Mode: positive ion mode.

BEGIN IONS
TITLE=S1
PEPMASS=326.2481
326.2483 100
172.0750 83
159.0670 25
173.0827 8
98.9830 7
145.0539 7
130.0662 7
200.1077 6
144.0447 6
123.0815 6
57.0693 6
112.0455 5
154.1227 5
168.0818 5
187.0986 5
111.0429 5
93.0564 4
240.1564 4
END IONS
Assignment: Likely formula C22H31NO ([M+H]+, ion C22H32NO+). This scan alone may not settle the call. Retention time: 1030 s.
Structure candidates for C22H31NO [M+H]+, most likely first: 2-[(Z)-dodec-7-enyl]-1-methylquinolin-4-one, CCCCC=CCCCCCCc1cc(=O)c2ccccc2n1C: 0.06; 2-[(Z)-dodec-5-enyl]-1-methylquinolin-4-one, CCCCCCC=CCCCCc1cc(=O)c2ccccc2n1C: 0.04; none of these: 0.90
Fragment ions: 57.0693: C4H9+; 123.0815: C8H11O+; 130.0662: C9H8N+; 144.0447: C9H6NO+; 154.1227: C9H16NO+; 168.0818: C12H10N+; 172.0750: C11H10NO+; 200.1077: C13H14NO+; 326.2483: C22H32NO+ precursor

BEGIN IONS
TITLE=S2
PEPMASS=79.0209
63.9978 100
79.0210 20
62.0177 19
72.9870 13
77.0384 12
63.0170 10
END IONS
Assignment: Best ion formula, uncertain: C2H7OS+. Retention time: 1029 s.
Structure candidates for C2H6OS [M+H]+, most likely first: Dimethyl sulfoxide, C[S+](C)[O-]: 0.21; none of these: 0.79

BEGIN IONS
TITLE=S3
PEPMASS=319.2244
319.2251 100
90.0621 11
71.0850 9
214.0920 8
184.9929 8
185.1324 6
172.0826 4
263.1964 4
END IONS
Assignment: Ion formula C18H32NaO3+; adduct and structure open. Another ion of the same compound would help confirm this. Retention time: 1026 s.

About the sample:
Sample origin: Pseudomonas aeruginosa
Mass spectrometer: timsTOF Pro
Preparation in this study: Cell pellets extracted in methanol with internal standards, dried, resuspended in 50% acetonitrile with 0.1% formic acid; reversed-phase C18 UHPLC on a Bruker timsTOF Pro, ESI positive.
Medium: LB medium
Method: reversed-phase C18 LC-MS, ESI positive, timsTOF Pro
Material: bacterial cell pellet
Extract: methanol
Strain: isolate CH2706
Time: grown to OD600 about 2
Project: Pseudomonas aeruginosa clinical isolates
Accession: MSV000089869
